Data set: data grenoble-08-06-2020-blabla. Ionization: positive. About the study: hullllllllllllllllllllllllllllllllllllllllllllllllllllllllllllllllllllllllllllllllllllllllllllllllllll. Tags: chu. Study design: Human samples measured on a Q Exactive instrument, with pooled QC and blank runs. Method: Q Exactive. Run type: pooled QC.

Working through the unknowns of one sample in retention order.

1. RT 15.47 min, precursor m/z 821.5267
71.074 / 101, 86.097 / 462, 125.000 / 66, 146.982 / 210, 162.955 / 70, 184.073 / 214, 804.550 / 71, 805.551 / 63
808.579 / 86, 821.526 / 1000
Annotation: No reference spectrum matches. No formula scored well.

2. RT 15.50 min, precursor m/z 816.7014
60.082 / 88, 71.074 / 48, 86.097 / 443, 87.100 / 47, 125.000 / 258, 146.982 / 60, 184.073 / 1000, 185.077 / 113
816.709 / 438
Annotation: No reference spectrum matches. No formula scored well.

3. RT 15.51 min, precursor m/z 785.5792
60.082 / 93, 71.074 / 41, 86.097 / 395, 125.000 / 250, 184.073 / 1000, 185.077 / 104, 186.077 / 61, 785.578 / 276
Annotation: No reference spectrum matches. No formula scored well.

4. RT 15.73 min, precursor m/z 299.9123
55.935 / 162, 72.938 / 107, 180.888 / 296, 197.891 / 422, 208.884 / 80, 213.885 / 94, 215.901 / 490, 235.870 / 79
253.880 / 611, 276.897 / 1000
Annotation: Reads as inorganic or metal-containing ion. Estimated probability 0.80.

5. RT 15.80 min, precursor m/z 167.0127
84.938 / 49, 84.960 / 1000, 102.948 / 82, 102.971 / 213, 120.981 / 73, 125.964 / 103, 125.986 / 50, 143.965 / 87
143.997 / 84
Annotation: Reads as inorganic or metal-containing ion. Estimated probability 0.80.

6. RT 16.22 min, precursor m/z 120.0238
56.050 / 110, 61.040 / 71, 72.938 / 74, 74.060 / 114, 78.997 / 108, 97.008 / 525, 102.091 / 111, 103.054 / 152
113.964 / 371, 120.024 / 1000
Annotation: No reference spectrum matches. No formula scored well.

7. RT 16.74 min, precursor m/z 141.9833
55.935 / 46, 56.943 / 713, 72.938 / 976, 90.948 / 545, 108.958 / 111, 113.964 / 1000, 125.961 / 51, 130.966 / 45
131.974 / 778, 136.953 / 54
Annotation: Reads as inorganic or metal-containing ion. Estimated probability 0.80.

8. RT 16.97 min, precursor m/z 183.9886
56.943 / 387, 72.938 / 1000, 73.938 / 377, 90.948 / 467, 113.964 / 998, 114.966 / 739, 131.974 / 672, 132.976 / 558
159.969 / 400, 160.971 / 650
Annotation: Reads as inorganic or metal-containing ion. Estimated probability 0.80.

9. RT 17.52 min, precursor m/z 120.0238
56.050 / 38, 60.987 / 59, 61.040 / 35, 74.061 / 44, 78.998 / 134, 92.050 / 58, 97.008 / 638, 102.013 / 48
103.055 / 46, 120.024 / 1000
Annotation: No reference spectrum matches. No formula scored well.
